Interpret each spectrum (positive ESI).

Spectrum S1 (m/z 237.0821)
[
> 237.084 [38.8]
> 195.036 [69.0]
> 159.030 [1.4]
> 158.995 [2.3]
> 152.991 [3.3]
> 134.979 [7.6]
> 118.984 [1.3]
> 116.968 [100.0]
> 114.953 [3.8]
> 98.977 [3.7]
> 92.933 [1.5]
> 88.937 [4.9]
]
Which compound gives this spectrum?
Likely calcium adduct ion: CaC8H21O3S+. Eluted at 96 s.

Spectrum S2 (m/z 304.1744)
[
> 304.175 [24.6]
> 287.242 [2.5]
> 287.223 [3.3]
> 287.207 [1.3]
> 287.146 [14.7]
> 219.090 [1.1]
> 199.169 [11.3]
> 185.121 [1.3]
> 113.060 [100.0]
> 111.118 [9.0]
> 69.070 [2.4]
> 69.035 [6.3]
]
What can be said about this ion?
Tentatively C=C(C)C(=O)OCCOCCOCCOC(=O)C(=C)C or a related isomer (C14H22O6, [M+NH4]+). Class: Carboxylic acids and derivatives. Eluted at 96 s.
Chance of each structure for C14H22O6 [M+NH4]+: 0.46 C=C(C)C(=O)OCCOCCOCCOC(=O)C(=C)C; 0.54 something else
Assigned peaks: 111.118 C8H15+; 113.060 C6H9O2+; 199.169 C12H23O2+; 304.175 precursor

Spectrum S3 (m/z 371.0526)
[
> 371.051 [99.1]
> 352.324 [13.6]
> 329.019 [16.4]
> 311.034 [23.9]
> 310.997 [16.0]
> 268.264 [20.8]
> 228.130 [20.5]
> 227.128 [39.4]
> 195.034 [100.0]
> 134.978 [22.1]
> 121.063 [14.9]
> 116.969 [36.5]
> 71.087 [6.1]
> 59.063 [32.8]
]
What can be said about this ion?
Reads as metal adduct ion. This scan alone may not settle the call. Eluted at 97 s.

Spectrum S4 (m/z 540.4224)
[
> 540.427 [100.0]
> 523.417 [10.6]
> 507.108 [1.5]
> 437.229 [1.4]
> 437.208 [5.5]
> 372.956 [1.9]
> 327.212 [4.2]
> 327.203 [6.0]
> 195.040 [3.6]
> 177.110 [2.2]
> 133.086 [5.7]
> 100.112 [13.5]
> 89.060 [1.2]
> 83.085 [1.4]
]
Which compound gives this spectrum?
Ion formula probably C31H58NO6+. The call may need more than this one scan. Eluted at 98 s.

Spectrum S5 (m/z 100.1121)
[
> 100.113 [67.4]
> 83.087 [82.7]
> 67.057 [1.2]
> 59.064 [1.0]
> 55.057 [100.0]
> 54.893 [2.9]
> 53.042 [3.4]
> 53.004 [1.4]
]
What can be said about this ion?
Composition C6H14N+; not identified further. Eluted at 99 s.

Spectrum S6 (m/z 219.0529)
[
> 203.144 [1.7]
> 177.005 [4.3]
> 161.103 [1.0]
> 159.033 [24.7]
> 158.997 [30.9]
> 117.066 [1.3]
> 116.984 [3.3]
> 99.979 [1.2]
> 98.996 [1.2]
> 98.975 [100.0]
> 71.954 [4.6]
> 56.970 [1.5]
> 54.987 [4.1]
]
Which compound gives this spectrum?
Reads as metal adduct ion. Eluted at 99 s.

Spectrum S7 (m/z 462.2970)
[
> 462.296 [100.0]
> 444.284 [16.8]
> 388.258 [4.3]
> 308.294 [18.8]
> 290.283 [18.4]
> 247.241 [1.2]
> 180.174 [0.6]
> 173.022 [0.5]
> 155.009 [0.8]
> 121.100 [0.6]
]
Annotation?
A weak lead: LPE O-18:3, C23H44NO6P, [M+H]+. Another ion of the same compound would help confirm this. Eluted at 100 s.
Assigned peaks: 247.241 C18H31+; 290.283 C20H36N+; 308.294 C20H38NO+; 462.296 precursor

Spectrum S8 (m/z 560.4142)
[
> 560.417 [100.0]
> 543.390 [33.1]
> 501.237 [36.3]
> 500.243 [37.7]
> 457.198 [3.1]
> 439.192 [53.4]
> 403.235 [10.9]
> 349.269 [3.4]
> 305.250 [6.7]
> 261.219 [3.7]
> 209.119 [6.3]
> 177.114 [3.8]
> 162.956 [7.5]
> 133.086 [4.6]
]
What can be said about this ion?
Ion C30H58NO8+, likely [M+NH4]+ of C30H54O8; structure open. Eluted at 103 s.

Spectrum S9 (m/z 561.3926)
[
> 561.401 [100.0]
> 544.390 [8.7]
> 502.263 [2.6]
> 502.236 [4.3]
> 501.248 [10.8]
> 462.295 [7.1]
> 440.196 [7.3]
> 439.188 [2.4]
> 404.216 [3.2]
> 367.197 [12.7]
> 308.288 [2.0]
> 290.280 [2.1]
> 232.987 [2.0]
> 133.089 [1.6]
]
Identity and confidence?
Composition C28H58NaO9+; not identified further. Another ion of the same compound would help confirm this. Eluted at 103 s.

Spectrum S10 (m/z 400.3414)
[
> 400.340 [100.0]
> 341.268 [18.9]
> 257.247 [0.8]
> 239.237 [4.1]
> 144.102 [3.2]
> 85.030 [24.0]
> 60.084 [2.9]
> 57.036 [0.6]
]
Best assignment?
Composition C23H46NO4+; not identified further. Eluted at 104 s.

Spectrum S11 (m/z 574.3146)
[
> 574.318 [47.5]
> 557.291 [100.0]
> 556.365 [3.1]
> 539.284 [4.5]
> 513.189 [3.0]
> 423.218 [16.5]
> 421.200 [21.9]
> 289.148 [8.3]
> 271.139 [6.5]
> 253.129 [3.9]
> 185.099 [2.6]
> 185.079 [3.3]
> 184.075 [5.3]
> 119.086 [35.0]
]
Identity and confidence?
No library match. Formula: undetermined. Precursor loses NH3 to 557.291. By mass alone: 119.086 C9H11+. Eluted at 110 s.

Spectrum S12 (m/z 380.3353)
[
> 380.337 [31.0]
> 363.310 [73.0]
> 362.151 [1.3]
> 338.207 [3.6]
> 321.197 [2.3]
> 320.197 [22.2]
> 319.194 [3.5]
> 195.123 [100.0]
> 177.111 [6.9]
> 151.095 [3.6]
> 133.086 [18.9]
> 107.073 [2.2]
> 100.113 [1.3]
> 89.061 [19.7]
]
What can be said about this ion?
Likely 3,6,9,12-Tetraoxatetracosan-1-ol, CCCCCCCCCCCCOCCOCCOCCOCCO or a close isomer (C20H42O5, [M+NH4]+). Eluted at 114 s.
Chance of each structure for C20H42O5 [M+NH4]+: 0.78 3,6,9,12-Tetraoxatetracosan-1-ol, CCCCCCCCCCCCOCCOCCOCCOCCO; 0.04 2-[2-[2-[2-(3-methylundecoxy)ethoxy]ethoxy]ethoxy]ethanol, CCCCCCCCC(C)CCOCCOCCOCCOCCO; 0.18 something else
Assigned peaks: 195.123 C8H19O5+; 363.310 C20H43O5+ loss of NH3; 380.337 precursor

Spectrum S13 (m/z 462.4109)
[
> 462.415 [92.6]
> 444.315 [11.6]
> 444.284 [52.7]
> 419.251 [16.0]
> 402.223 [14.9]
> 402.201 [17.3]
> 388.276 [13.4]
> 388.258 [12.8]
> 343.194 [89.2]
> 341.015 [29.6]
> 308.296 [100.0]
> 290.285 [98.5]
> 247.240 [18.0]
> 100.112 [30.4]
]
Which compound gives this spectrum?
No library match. Formula: undetermined. By mass alone: 100.112 C6H14N+. Eluted at 114 s.

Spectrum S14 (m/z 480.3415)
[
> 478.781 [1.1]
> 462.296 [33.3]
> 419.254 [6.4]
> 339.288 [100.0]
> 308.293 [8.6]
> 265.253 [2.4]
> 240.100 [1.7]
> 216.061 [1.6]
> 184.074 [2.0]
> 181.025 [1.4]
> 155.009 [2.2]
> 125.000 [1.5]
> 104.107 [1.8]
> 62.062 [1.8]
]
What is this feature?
Ion formula probably C24H51NO6P+. Eluted at 123 s.
Assigned peaks: 308.293 C20H38NO+; 339.288 C21H39O3+

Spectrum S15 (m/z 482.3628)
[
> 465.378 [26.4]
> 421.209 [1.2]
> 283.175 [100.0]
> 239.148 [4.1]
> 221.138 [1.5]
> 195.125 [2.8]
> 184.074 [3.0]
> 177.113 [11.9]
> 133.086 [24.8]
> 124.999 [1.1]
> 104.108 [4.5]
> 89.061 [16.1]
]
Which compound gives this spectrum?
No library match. Tentative formulas, best first: C24H52NO8+ 0.15. By mass alone: 89.061 C4H9O2+. Eluted at 127 s.

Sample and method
Species: Mus musculus
Sample: time: 36 weeks of age; strain: BL6 (C57BL/6J); treatment: high-fat diet (54% kcal lard); genotype: db/+ heterozygote; method: QTOF positive mode; material: sciatic nerve
Data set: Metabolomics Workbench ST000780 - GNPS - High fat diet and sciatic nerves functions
